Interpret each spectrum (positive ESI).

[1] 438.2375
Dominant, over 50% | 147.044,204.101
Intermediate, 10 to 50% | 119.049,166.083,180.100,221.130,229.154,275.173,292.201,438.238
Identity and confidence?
Tentatively Dicoumaroyl Spermidine, O=C(C=Cc1ccc(O)cc1)NCCCCNCCCNC(=O)C=Cc1ccc(O)cc1 (C25H31N3O4, [M+H]+). Estimated probability 0.55. tR 4.1 min.
Ranked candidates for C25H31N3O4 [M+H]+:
- 0.55 Dicoumaroyl Spermidine, O=C(C=Cc1ccc(O)cc1)NCCCCNCCCNC(=O)C=Cc1ccc(O)cc1
- 0.19 O=C1CC(c2ccc(O)cc2)NCCCN(C(=O)C=Cc2ccc(O)cc2)CCCCN1
- 0.04 NCCCNCCCCN(C(=O)C=Cc1ccc(O)cc1)C(=O)C=Cc1ccc(O)cc1
- 0.22 not listed
Peak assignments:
- 438.238: C25H32N3O4+ precursor
- 292.201: C16H26N3O2+
- 275.173: C16H23N2O2+
- 229.154: C11H21N2O3+
- 204.101: C12H14NO2+
- 147.044: C9H7O2+
- 119.049: C8H7O+

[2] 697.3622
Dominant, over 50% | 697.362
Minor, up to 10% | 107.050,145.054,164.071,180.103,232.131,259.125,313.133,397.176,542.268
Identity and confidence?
Ion formula probably C30H58NaO16+. This ion alone may not settle the call. tR 4.2 min.

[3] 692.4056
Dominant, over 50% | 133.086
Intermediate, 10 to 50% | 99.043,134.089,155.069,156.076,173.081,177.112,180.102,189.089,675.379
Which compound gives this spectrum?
Ion formula probably C30H62NO16+. This ion alone may not settle the call. Estimated probability 0.85. tR 4.2 min.
Peak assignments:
- 675.379: C30H59O16+
- 189.089: C12H13O2+
- 180.102: C10H14NO2+
- 177.112: C8H17O4+
- 173.081: C8H13O4+
- 155.069: C8H11O3+
- 133.086: C6H13O3+
- 99.043: C5H7O2+

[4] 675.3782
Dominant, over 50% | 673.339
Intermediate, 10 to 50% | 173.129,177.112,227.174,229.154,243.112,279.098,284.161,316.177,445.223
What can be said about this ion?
Composition C30H59O16+; not identified further. This scan alone may not settle the call. Some main peaks are unassigned, so the spectrum may be mixed. tR 4.2 min.

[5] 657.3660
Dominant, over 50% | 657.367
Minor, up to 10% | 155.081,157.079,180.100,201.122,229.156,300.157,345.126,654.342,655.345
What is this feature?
Ion formula probably C28H58NaO15+. This ion alone may not settle the call. tR 4.2 min.

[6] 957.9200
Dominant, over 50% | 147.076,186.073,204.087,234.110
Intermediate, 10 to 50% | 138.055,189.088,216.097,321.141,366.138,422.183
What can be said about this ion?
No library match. No formula scored well. tR 4.2 min.

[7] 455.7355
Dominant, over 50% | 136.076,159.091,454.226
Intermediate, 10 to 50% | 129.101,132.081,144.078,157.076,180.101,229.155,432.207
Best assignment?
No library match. No formula scored well. By mass alone: 159.091 C10H11N2+, 132.081 C9H10N+. Commonly read as 159.091 (tryptophan immonium), though other structures fit. tR 4.2 min.

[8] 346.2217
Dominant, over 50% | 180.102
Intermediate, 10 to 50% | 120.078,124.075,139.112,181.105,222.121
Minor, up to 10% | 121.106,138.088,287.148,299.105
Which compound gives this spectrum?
Tentatively the lipid CAR 10:1;O2 (C17H31NO6, [M+H]+). This scan alone may not settle the call. Estimated probability 0.68. tR 4.3 min.
Peak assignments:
- 287.148: C14H23O6+
- 180.102: C10H14NO2+
- 139.112: C9H15O+
- 124.075: C7H10NO+

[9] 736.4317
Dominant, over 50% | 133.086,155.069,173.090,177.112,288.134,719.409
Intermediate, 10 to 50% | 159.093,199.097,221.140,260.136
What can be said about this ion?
Ion formula probably C32H66NO17+. This scan alone may not settle the call. Estimated probability 0.90. tR 4.3 min.
Peak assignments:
- 719.409: C32H63O17+
- 288.134: C17H20O4+•
- 221.140: C13H19NO2+•
- 199.097: C10H15O4+
- 177.112: C8H17O4+
- 155.069: C8H11O3+
- 133.086: C6H13O3+

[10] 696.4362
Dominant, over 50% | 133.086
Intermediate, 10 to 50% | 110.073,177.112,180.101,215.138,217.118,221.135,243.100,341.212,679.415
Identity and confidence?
Ion formula probably C30H66NO16+. Estimated probability 0.76. tR 4.3 min.
Peak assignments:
- 243.100: C15H15O3+
- 180.101: C10H14NO2+
- 177.112: C8H17O4+
- 133.086: C6H13O3+

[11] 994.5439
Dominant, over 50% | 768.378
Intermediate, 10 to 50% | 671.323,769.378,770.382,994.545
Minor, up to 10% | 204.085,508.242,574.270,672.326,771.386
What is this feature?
Ion formula probably C46H76N9O15+. Estimated probability 0.66. tR 4.3 min.

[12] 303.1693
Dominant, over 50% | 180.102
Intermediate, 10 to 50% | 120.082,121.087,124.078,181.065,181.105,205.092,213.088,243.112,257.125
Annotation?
Ion formula probably C17H23N2O3+. This scan alone may not settle the call. tR 4.4 min.

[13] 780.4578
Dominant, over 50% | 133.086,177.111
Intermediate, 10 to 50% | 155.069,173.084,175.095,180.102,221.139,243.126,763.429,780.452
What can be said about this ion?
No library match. No formula scored well. Mass differences fit NH3 to 763.429. tR 4.4 min.

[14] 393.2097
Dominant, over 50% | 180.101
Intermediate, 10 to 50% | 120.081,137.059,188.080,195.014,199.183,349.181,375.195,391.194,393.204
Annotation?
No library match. No formula scored well. By mass alone: 120.081 C8H10N+. Commonly read as 120.081 (phenylalanine immonium), though other structures fit. tR 4.4 min.

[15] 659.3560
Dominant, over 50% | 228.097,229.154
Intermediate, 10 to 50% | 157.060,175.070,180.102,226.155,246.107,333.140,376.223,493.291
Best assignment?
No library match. No formula scored well. By mass alone: 157.060 C6H9N2O3+. tR 4.5 min.

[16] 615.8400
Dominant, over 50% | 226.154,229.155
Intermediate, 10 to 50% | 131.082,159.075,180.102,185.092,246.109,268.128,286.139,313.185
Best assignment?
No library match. No formula scored well. tR 4.5 min.

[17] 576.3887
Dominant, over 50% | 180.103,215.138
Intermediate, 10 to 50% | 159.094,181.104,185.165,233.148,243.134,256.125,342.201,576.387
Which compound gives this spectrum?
Ion formula probably C33H54NO7+. This ion alone may not settle the call. tR 4.5 min.

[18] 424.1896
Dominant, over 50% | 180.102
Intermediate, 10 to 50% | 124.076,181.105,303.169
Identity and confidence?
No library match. Formula candidates: C20H30N3O5S+ (score 0.20, explains 100%). tR 4.5 min.

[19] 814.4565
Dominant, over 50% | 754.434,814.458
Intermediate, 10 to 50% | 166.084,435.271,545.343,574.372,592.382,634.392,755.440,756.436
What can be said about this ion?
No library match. No formula scored well. Mass differences fit C2H4O2 to 754.434, C6H12O6 to 634.392. tR 4.5 min.

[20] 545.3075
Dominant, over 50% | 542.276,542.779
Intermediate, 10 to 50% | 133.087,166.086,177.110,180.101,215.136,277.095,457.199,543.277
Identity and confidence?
Ion formula probably C22H41N8O8+. This spectrum alone may not be enough to confirm it. tR 4.6 min.

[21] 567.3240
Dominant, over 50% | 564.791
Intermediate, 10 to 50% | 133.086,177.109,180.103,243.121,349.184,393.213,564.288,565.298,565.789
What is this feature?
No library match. No formula scored well. tR 4.6 min.

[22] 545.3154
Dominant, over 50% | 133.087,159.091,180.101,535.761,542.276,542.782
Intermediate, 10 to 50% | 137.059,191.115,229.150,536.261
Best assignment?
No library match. No formula scored well. By mass alone: 159.091 C10H11N2+. Commonly read as 159.091 (tryptophan immonium), though other structures fit. tR 4.6 min.

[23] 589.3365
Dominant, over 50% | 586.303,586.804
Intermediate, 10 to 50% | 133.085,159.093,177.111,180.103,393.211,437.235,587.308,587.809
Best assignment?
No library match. No formula scored well. tR 4.7 min.

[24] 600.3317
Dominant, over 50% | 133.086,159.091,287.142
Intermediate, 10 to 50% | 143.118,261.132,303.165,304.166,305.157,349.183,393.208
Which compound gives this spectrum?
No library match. No formula scored well. By mass alone: 159.091 C10H11N2+. Commonly read as 159.091 (tryptophan immonium), though other structures fit. tR 4.7 min.

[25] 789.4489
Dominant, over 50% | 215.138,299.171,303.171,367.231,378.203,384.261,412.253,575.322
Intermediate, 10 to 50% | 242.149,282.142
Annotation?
C38H61N8O10+; most likely C38H60N8O10 as [M+H]+. No structure assigned. This scan alone may not settle the call. Estimated probability 0.74. tR 4.7 min.
Peak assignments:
- 575.322: C32H47O9+
- 242.149: C11H20N3O3+
- 215.138: C10H19N2O3+

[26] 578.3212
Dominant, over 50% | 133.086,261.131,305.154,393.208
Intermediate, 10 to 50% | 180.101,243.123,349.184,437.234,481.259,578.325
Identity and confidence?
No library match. No formula scored well. tR 4.7 min.

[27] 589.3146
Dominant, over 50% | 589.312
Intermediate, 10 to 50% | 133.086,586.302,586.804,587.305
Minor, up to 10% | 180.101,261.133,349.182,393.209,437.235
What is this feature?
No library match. No formula scored well. tR 4.7 min.

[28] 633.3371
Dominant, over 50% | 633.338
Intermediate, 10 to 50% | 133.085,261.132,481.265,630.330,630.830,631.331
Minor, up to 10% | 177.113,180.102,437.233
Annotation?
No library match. No formula scored well. tR 4.7 min.

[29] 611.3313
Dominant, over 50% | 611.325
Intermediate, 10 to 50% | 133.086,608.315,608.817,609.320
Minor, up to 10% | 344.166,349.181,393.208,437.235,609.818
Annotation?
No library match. No formula scored well. By mass alone: 133.086 C6H13O3+. Commonly read as 133.086 (polyethylene glycol unit), though other structures fit. tR 4.8 min.

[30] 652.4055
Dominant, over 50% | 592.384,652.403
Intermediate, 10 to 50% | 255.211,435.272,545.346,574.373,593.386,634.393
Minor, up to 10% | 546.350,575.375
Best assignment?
C35H58NO10+; most likely C35H57NO10 as [M+H]+. No structure assigned. Estimated probability 0.86. tR 4.8 min.
Ranked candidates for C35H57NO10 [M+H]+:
- 0.21 CC(=O)OC1CC(CO)CNC12OC1CC3C4CCC5CC(OC6OC(CO)C(O)C(O)C6O)CCC5(C)C4CCC3(C)C1C2C (in silico)
- 0.79 not listed
Peak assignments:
- 652.403: C35H58NO10+ precursor
- 634.393: C35H56NO9+
- 592.384: C33H54NO8+
- 574.373: C33H52NO7+
- 545.346: C32H49O7+
- 435.272: C25H39O6+
- 255.211: C19H27+

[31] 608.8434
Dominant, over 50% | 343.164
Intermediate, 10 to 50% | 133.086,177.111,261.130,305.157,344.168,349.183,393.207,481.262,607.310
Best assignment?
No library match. No formula scored well. By mass alone: 133.086 C6H13O3+. Commonly read as 133.086 (polyethylene glycol unit), though other structures fit. tR 4.8 min.

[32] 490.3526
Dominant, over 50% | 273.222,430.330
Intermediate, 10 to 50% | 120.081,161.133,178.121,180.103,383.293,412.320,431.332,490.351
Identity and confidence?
C29H48NO5+; most likely C29H47NO5 as [M+H]+. No structure assigned. Likely class: Steroids and steroid derivatives. Estimated probability 0.89. tR 4.8 min.
Ranked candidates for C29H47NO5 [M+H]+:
- 0.15 CC(=O)OC1CC(CO)CNC12OC1CC3C4CCC5CC(O)CCC5(C)C4CCC3(C)C1C2C (in silico)
- 0.03 CC(=O)OC1CCC2(C)C(CCC3C2CCC2(C)C3CC3OC4(NCC(CO)CC4O)C(C)C32)C1 (in silico)
- 0.82 not listed
Peak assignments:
- 490.351: C29H48NO5+ precursor
- 430.330: C27H44NO3+
- 412.320: C27H42NO2+
- 383.293: C26H39O2+
- 273.222: C19H29O+
- 161.133: C12H17+
- 120.081: C8H10N+

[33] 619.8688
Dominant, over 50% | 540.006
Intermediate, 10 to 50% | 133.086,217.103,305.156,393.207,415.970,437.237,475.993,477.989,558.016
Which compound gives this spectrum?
Reads as inorganic or metal-containing ion. This scan alone may not settle the call. Estimated probability 0.78. tR 4.8 min.

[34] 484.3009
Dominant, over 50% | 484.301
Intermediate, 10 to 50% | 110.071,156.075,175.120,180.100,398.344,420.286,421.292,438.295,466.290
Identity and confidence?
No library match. No formula scored well. Mass differences fit H2O to 466.290, CH2O2 to 438.295, CH2O2 + H2O to 420.286. tR 4.8 min.

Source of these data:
Organisms in the study include: Homo sapiens, Rattus norvegicus
Mass spectrometer: maXis
Preparation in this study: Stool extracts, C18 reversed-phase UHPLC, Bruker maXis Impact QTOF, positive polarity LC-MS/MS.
Sample: method: C18 RP-UHPLC, positive mode, Bruker maXis Impact; material: stool
Title: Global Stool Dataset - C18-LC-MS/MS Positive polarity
